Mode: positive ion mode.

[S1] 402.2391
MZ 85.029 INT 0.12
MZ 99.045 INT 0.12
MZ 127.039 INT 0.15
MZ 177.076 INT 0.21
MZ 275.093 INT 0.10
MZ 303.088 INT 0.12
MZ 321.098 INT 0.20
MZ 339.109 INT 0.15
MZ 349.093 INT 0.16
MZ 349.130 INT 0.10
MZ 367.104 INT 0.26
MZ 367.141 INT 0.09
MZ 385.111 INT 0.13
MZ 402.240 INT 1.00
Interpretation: Low-mass fragments fit 127.039 C6H7O3+, 99.045 C5H7O2+, 85.029 C4H5O2+. No confident formula. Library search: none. RT 2.3 min.

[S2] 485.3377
MZ 93.070 INT 0.07 <C7H9+>
MZ 94.066 INT 0.06 <C6H8N+>
MZ 105.071 INT 0.05 <C8H9+>
MZ 107.086 INT 0.05 <C8H11+>
MZ 119.085 INT 0.07 <C9H11+>
MZ 121.102 INT 0.05 <C9H13+>
MZ 131.086 INT 0.05 <C10H11+>
MZ 178.122 INT 0.07
MZ 300.232 INT 0.07
MZ 318.243 INT 0.42 <C20H32NO2+ (loss of C9H13NO2)>
MZ 432.175 INT 0.05
MZ 450.146 INT 0.06
MZ 467.325 INT 0.06
MZ 485.338 INT 1.00 <C29H45N2O4+ precursor>
Interpretation: Ion formula probably C29H45N2O4+. RT 4.9 min.

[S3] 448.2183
MZ 81.071 INT 0.17 <C6H9+>
MZ 109.065 INT 0.19 <C7H9O+>
MZ 111.044 INT 0.25 <C6H7O2+>
MZ 137.060 INT 0.47 <C8H9O2+>
MZ 149.060 INT 0.20 <C9H9O2+>
MZ 155.070 INT 0.87 <C8H11O3+>
MZ 167.071 INT 0.28 <C9H11O3+>
MZ 195.065 INT 0.30 <C10H11O4+>
MZ 227.091 INT 0.29
MZ 245.102 INT 1.00
MZ 349.129 INT 0.16 <C18H21O7+ (loss of C2H13NO3)>
MZ 367.139 INT 0.15 <C18H23O8+ (loss of C2H11NO2)>
MZ 381.159 INT 0.23
MZ 399.169 INT 0.15
Interpretation: Likely formula C20H30O10 ([M+NH4]+, ion C20H34NO10+). RT 5.0 min.

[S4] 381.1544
MZ 105.070 INT 1.00 <C8H9+>
MZ 119.086 INT 0.64 <C9H11+>
MZ 138.055 INT 0.54
MZ 157.101 INT 0.32 <C12H13+>
MZ 215.107 INT 0.35 <C14H15O2+ (loss of C5H10O6)>
MZ 229.122 INT 0.34 <C15H17O2+ (loss of C4H8O6)>
MZ 257.117 INT 0.38
MZ 285.113 INT 0.33 <C17H17O4+ (loss of C2H8O4)>
MZ 303.125 INT 0.49 <C17H19O5+ (loss of C2H6O3)>
MZ 317.139 INT 0.41 <C18H21O5+ (loss of CH2O2 + H2O)>
MZ 349.138 INT 0.57
MZ 363.145 INT 0.67 <C19H23O7+ (loss of H2O)>
MZ 364.138 INT 0.39
MZ 381.158 INT 0.72 <C19H25O8+ precursor>
Interpretation: Likely formula C19H24O8 ([M+H]+, ion C19H25O8+). RT 5.2 min.

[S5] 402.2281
MZ 169.101 INT 0.13 <C13H13+>
MZ 247.097 INT 0.13 <C14H15O4+ (loss of C9H17NO)>
MZ 261.112 INT 0.13
MZ 289.108 INT 0.13 <C16H17O5+ (loss of C7H15N)>
MZ 307.119 INT 0.21
MZ 321.135 INT 0.13
MZ 325.128 INT 0.13
MZ 335.113 INT 0.18
MZ 339.145 INT 0.15
MZ 349.166 INT 0.12
MZ 353.124 INT 0.18
MZ 367.140 INT 0.31
MZ 385.147 INT 0.12
MZ 402.229 INT 1.00 <C23H32NO5+ precursor>
Interpretation: Ion formula probably C23H32NO5+. RT 5.6 min.

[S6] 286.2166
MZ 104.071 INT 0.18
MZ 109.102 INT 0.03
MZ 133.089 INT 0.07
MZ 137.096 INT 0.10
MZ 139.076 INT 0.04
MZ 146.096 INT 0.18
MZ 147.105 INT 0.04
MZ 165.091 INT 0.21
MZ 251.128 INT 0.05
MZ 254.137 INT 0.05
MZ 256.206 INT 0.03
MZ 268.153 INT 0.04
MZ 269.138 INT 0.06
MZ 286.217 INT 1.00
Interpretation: Ion formula probably C19H28NO+. RT 5.7 min.

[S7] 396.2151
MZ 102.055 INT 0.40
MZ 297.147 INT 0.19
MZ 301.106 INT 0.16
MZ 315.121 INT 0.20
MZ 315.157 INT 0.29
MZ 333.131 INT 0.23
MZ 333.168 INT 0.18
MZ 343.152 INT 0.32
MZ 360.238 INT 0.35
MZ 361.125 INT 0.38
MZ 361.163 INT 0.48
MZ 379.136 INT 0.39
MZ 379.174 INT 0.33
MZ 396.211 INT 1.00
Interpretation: Reads as metal adduct ion. RT 5.7 min.

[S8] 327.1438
MZ 147.080 INT 0.36 <C10H11O+ (loss of C6H12O6)>
MZ 161.096 INT 0.39 <C11H13O+ (loss of C5H10O6)>
MZ 175.076 INT 0.47 <C11H11O2+ (loss of C5H12O5)>
MZ 189.091 INT 0.75 <C12H13O2+ (loss of C4H10O5)>
MZ 207.102 INT 0.45 <C12H15O3+ (loss of C4H8O4)>
MZ 217.086 INT 1.00 <C13H13O3+ (loss of C3H10O4)>
MZ 231.102 INT 0.50 <C14H15O3+ (loss of C2H8O4)>
MZ 235.096 INT 0.73 <C13H15O4+ (loss of C3H8O3)>
MZ 245.081 INT 0.52 <C14H13O4+ (loss of C2H10O3)>
MZ 249.112 INT 0.76
MZ 263.092 INT 0.36 <C14H15O5+ (loss of C2H8O2)>
MZ 267.122 INT 0.66
MZ 277.108 INT 0.47 <C15H17O5+ (loss of CH6O2)>
MZ 295.116 INT 0.71
Interpretation: Likely formula C16H22O7 ([M+H]+, ion C16H23O7+). RT 6.3 min.

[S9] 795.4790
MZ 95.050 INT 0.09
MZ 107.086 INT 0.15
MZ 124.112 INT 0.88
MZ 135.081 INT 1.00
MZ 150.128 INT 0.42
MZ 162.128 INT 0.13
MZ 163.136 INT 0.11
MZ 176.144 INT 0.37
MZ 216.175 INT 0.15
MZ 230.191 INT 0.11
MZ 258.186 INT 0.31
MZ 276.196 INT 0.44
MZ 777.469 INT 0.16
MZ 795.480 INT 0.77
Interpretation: Low-mass fragments fit 162.128 C11H16N+, 150.128 C10H16N+, 135.081 C9H11O+, 124.112 C8H14N+, 107.086 C8H11+, 95.050 C6H7O+. No confident formula. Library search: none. RT 6.7 min.

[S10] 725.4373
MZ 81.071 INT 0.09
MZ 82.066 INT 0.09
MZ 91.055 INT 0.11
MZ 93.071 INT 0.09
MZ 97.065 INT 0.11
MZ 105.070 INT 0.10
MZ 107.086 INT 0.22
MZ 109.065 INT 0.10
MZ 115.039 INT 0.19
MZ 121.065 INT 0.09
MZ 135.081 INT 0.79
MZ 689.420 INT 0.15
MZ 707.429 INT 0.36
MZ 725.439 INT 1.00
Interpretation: Neutral losses: H2O to 707.429, 2 H2O to 689.420. Ranked ion formulas (unconfirmed): C41H61N2O9+ (96% of fragment height); C33H65N4O11S+ (96% of fragment height). If right, neutral C41H60N2O9, [M+H]+. Assuming C41H61N2O9+: fragments: 707.429 C41H59N2O8+, 689.420 C41H57N2O7+, 135.081 C9H11O+, 121.065 C8H9O+, 115.039 C5H7O3+, 109.065 C7H9O+, 107.086 C8H11+, 105.070 C8H9+, 97.065 C6H9O+, 93.071 C7H9+, 91.055 C7H7+, 82.066 C5H8N+, 81.071 C6H9+. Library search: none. RT 6.8 min.

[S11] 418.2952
MZ 109.065 INT 0.07 <C7H9O+>
MZ 150.128 INT 0.09 <C10H16N+>
MZ 168.138 INT 1.00 <C10H18NO+>
MZ 231.101 INT 0.08
MZ 245.118 INT 0.08 <C15H17O3+ (loss of C10H23NO)>
MZ 259.097 INT 0.09
MZ 291.124 INT 0.11
MZ 305.140 INT 0.07
MZ 309.135 INT 0.08
MZ 323.151 INT 0.10
MZ 337.129 INT 0.09
MZ 351.145 INT 0.13
MZ 369.157 INT 0.11
MZ 418.297 INT 0.97 <C25H40NO4+ precursor>
Interpretation: Ion formula probably C25H40NO4+. RT 7.3 min.

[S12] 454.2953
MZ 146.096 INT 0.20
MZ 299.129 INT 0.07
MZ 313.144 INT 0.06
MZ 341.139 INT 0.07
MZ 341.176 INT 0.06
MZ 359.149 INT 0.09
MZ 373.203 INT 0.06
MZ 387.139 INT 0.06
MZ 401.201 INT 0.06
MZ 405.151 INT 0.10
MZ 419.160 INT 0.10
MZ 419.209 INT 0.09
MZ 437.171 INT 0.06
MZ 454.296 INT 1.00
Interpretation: Ion formula probably C28H40NO4+. RT 7.3 min.

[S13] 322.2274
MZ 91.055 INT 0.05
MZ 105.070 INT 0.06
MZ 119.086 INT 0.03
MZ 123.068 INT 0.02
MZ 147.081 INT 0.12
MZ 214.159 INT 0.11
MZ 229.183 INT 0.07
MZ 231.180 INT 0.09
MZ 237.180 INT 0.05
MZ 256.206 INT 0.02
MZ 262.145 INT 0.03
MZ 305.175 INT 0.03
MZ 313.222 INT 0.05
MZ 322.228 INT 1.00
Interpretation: Low-mass fragments fit 119.086 C9H11+, 105.070 C8H9+, 91.055 C7H7+. No confident formula. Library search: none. RT 7.7 min.

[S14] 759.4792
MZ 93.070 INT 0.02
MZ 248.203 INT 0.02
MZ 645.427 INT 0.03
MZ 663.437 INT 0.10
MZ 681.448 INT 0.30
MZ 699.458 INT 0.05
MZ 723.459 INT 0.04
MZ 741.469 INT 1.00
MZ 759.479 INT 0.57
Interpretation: Ranked ion formulas (unconfirmed): C42H67N2O10+ (92% of fragment height). If right, neutral C42H66N2O10, [M+H]+. Assuming C42H67N2O10+: fragment formulas: 741.469 C42H65N2O9+, 699.458 C40H63N2O8+. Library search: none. RT 8.0 min.

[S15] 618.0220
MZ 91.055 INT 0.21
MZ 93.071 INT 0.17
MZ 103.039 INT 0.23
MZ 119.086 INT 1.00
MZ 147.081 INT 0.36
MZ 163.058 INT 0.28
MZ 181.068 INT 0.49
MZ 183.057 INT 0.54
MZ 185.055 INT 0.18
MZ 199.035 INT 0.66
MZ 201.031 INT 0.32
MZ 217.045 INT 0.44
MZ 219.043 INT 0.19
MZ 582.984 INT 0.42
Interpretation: Low-mass fragments fit 147.081 C10H11O+, 119.086 C9H11+, 103.039 C4H7O3+, 93.071 C7H9+, 91.055 C7H7+. No confident formula. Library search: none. RT 8.4 min.

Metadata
Source given for the study: environmental samples
MS platform: Q Exactive
This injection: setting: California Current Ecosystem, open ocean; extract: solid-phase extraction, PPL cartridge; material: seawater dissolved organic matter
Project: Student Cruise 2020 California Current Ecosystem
Keywords: DOM, Ocean, CCE
Repository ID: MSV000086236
